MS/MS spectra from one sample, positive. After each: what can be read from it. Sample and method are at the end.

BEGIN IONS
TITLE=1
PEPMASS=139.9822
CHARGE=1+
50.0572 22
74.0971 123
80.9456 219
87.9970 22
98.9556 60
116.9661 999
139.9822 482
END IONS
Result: Likely inorganic or metal-containing ion. Retention time: 153 s.

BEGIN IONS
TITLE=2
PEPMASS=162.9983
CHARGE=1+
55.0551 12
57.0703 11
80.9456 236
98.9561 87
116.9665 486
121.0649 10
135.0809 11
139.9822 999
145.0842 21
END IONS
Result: Likely inorganic or metal-containing ion. Retention time: 154 s.

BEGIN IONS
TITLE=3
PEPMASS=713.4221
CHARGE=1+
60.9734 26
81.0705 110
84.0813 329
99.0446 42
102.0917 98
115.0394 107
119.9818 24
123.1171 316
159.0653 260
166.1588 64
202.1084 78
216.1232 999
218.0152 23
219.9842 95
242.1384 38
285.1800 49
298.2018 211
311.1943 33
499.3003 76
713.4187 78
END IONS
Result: Tentative composition C36H61N2O12+. Retention time: 154 s.

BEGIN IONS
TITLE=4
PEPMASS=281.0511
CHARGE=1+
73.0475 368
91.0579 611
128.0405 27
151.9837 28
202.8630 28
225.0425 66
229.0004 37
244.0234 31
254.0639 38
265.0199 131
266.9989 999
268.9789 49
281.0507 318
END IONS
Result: Likely siloxane background ion. Retention time: 155 s.

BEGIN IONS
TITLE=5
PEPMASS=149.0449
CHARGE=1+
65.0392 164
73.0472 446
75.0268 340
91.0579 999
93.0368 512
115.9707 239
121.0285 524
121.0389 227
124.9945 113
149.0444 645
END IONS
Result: No formula scored well. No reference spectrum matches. Retention time: 156 s.

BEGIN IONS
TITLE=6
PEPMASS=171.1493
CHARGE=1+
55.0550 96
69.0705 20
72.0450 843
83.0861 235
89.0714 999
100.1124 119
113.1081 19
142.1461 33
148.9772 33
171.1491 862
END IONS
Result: C9H19N2O+; most likely C9H18N2O as [M+H]+. No structure assigned. Retention time: 157 s.
Ranked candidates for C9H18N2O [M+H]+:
- 3-Cyclohexyl-1,1-dimethylurea, CN(C)C(=O)NC1CCCCC1 (0.28)
- not listed (0.72)

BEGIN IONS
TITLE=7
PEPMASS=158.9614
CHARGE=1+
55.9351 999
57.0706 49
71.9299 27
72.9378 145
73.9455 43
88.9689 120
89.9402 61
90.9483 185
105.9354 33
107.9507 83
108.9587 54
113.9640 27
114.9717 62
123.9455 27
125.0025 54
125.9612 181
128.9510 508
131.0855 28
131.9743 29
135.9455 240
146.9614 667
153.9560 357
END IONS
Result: Likely inorganic or metal-containing ion. Retention time: 157 s.

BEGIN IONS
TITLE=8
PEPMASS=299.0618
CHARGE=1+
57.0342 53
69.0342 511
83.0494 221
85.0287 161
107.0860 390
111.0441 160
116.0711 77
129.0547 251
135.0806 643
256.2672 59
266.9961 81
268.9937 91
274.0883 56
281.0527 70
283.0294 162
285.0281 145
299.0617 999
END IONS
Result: Precursor loses H2O to 281.0527. Tentative composition C12H16N2O3PS+. This scan alone may not settle the call. Retention time: 159 s.

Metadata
Organisms in the study include: Botrytis cinerea, Bacillus subtilis
Acquired on: Q Exactive HF
Run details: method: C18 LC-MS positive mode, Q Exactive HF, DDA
Data set: Botrytis-Bacillus - Interaction
Repository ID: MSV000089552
